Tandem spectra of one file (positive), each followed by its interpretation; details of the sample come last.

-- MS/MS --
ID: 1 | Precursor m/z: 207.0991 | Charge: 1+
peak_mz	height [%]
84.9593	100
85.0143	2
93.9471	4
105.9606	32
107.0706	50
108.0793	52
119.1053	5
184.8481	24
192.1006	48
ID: Best ion formula, uncertain: C10H16NaO3+. Another ion of the same compound would help confirm this. Much of the strong signal is not assigned to this ion. It comes off at 826 s.

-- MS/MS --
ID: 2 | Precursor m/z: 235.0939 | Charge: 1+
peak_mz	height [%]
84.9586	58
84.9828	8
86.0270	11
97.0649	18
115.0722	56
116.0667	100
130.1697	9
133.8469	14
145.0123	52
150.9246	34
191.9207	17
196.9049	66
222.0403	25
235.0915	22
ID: Best ion formula, uncertain: C11H16NaO4+. Another ion of the same compound would help confirm this. Much of the strong signal is not assigned to this ion. It comes off at 828 s.

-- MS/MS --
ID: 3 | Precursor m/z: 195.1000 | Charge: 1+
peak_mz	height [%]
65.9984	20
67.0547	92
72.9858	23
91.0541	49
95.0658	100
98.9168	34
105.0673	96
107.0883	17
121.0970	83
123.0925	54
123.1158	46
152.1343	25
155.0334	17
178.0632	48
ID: Best ion formula, uncertain: C11H15O3+. This scan alone may not settle the call. Much of the strong signal is not assigned to this ion. It comes off at 828 s.

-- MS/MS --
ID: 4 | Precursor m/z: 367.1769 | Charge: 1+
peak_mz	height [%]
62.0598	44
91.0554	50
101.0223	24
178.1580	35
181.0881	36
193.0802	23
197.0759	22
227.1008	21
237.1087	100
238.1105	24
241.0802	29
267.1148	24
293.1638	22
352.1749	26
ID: By mass alone: 101.0223 C4H5O3+, 62.0598 C2H8NO+. It comes off at 828 s.

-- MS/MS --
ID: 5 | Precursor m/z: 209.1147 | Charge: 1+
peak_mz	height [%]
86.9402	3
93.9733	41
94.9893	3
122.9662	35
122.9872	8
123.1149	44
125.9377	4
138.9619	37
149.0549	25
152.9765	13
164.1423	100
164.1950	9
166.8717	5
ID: Losses from the precursor: C3H2O3 to 123.1149. It comes off at 830 s.

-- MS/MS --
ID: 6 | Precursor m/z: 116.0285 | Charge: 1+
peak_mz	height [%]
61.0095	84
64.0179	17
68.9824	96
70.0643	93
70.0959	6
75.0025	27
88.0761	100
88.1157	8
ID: Unknown. It comes off at 831 s.

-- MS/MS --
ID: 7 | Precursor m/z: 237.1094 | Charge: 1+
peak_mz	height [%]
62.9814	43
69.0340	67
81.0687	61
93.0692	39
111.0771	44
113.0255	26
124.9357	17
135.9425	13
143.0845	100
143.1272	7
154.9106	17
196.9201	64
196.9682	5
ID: Best ion formula, uncertain: C11H18NaO4+. This scan alone may not settle the call. It comes off at 833 s.

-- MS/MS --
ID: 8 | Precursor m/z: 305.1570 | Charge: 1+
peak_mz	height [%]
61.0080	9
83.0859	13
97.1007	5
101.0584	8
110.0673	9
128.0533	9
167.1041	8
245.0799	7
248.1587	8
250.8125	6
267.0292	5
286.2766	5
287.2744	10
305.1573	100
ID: By mass alone: 97.1007 C7H13+, 83.0859 C6H11+. It comes off at 833 s.

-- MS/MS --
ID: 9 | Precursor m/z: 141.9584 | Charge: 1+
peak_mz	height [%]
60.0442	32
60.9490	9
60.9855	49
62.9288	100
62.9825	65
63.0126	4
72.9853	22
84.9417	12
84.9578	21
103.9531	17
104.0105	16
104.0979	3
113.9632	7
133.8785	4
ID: Reads as inorganic or metal-containing ion. It comes off at 834 s.

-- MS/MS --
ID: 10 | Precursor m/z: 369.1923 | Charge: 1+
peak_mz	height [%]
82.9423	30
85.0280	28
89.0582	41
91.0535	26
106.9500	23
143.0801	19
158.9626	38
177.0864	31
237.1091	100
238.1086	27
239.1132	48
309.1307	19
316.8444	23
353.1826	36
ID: By mass alone: 91.0535 C7H7+, 85.0280 C4H5O2+. Commonly read as 91.0535 (benzyl or tropylium), though other structures fit. It comes off at 834 s.

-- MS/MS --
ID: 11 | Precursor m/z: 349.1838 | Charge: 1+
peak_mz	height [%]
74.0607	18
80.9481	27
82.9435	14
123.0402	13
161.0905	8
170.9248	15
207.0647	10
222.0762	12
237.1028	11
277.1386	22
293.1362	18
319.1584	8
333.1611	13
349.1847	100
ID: By mass alone: 74.0607 C3H8NO+. It comes off at 836 s.

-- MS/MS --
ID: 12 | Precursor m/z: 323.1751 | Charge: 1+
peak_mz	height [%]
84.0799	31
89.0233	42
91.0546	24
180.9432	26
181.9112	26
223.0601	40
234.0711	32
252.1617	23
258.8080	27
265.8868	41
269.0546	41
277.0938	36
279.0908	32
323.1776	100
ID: By mass alone: 91.0546 C7H7+, 89.0233 C3H5O3+, 84.0799 C5H10N+. Commonly read as 91.0546 (benzyl or tropylium), 84.0799 (lysine or pipecolate immonium), though other structures fit. It comes off at 836 s.

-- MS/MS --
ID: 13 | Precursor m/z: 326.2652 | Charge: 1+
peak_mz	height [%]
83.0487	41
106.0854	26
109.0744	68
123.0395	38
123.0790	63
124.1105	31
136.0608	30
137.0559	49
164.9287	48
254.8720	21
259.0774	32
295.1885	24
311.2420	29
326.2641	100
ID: By mass alone: 106.0854 C4H12NO2+. It comes off at 837 s.

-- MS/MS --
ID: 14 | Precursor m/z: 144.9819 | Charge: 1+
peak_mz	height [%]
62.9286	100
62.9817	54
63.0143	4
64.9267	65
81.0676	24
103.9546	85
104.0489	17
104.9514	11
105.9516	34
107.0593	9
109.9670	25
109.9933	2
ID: Reads as inorganic or metal-containing ion. It comes off at 839 s.

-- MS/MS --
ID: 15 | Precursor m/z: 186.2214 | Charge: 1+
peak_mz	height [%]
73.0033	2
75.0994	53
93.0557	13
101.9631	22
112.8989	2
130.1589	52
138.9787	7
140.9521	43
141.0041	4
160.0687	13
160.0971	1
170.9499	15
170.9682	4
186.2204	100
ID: Losses from the precursor: C4H8 to 130.1589. Composition C12H28N+; not identified further. Much of the strong signal is not assigned to this ion. It comes off at 842 s.

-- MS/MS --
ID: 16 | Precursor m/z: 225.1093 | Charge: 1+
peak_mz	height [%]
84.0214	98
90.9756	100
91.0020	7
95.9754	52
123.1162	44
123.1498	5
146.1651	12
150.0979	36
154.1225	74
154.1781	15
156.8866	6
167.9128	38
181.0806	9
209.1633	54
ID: Best ion formula, uncertain: C10H18NaO4+. This scan alone may not settle the call. Much of the strong signal is not assigned to this ion. It comes off at 842 s.

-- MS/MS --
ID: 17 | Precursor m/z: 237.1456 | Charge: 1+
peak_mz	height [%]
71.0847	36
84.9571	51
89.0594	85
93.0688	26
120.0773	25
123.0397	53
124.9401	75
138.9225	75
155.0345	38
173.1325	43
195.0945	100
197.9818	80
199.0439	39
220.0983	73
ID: By mass alone: 93.0688 C7H9+, 89.0594 C4H9O2+, 71.0847 C5H11+. Commonly read as 89.0594 (polyethylene glycol unit), though other structures fit. It comes off at 842 s.

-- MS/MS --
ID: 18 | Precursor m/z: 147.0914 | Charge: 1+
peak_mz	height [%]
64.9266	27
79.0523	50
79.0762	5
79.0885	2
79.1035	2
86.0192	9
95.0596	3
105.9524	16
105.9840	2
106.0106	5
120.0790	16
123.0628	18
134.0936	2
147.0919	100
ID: Composition C9H11N2+; not identified further. This scan alone may not settle the call. Much of the strong signal is not assigned to this ion. It comes off at 844 s.

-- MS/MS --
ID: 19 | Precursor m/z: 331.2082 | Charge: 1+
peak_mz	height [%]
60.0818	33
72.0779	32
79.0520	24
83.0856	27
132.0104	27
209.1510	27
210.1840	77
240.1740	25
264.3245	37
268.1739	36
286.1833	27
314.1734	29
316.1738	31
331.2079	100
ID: By mass alone: 83.0856 C6H11+. It comes off at 844 s.

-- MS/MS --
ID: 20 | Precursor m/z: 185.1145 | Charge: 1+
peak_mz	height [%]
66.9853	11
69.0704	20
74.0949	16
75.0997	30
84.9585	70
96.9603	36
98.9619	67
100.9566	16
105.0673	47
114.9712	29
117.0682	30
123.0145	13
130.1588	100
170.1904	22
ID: No annotation. It comes off at 847 s.

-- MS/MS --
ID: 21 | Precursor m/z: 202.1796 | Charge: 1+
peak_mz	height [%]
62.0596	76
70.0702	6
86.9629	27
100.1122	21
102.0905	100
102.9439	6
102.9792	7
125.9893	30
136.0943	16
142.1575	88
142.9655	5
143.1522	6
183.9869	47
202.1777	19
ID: Losses from the precursor: C2H4O2 to 142.1575. Tentatively 4-Hydroxy-1-(2-hydroxyethyl)-2,2,6,6-tetramethylpiperidine, CC1(C)CC(O)CC(C)(C)N1CCO (C11H23NO2, [M+H]+). It comes off at 847 s.

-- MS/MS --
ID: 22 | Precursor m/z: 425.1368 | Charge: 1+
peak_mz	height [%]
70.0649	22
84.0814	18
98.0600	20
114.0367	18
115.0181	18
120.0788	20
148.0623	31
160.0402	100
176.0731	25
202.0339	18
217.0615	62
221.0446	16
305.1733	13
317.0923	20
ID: Best ion formula, uncertain: C19H25N2O7S+. This scan alone may not settle the call. It comes off at 850 s.

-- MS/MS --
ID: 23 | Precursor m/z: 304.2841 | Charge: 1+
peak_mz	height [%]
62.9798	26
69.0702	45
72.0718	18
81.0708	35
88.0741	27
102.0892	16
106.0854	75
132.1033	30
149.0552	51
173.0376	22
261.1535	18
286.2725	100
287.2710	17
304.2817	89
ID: Losses from the precursor: H2O to 286.2725. By mass alone: 106.0854 C4H12NO2+, 69.0702 C5H9+. It comes off at 852 s.

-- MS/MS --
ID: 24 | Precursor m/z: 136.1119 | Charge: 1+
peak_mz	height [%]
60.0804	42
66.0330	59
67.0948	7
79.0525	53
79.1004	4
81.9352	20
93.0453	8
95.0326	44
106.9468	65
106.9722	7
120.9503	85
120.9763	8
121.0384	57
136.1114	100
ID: Best ion formula, uncertain: C9H14N+. Much of the strong signal is not assigned to this ion. It comes off at 855 s.

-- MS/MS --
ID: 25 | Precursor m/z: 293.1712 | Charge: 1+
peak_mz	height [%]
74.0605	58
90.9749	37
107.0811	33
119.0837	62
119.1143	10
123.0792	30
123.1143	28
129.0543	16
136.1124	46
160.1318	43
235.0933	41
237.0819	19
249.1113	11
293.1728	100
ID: By mass alone: 107.0811 C3H11N2O2+, 74.0605 C3H8NO+. It comes off at 855 s.

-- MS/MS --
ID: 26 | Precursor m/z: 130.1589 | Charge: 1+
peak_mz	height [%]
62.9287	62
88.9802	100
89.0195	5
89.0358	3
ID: Composition C8H20N+; not identified further. Much of the strong signal is not assigned to this ion. It comes off at 856 s.

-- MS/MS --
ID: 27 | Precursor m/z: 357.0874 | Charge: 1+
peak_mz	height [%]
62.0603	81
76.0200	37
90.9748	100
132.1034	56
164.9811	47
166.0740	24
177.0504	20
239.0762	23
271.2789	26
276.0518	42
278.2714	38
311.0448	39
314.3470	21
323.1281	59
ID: Losses from the precursor: C2H6O to 311.0448. Best ion formula, uncertain: C16H18N2NaO4S+. This scan alone may not settle the call. Much of the strong signal is not assigned to this ion. It comes off at 858 s.

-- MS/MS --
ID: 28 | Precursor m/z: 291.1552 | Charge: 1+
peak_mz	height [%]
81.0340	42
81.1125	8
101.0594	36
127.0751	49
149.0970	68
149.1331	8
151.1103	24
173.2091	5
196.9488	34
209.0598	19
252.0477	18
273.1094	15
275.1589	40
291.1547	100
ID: By mass alone: 149.1331 C11H17+, 81.0340 C5H5O+. It comes off at 860 s.

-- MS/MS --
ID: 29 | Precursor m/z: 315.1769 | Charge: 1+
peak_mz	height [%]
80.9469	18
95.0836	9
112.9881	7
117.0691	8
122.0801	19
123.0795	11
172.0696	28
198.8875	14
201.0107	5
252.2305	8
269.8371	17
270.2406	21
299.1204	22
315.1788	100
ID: By mass alone: 122.0801 C4H12NO3+, 117.0691 C9H9+. It comes off at 863 s.

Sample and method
Source: Homo sapiens
MS platform: 6540 Q-TOF LC/MS
Material: MAIT cells (CD161+ TCR Va7.2+), intracellular extract
Time: 16 h
Treatment: anti-CD3/CD28 antibodies
Study: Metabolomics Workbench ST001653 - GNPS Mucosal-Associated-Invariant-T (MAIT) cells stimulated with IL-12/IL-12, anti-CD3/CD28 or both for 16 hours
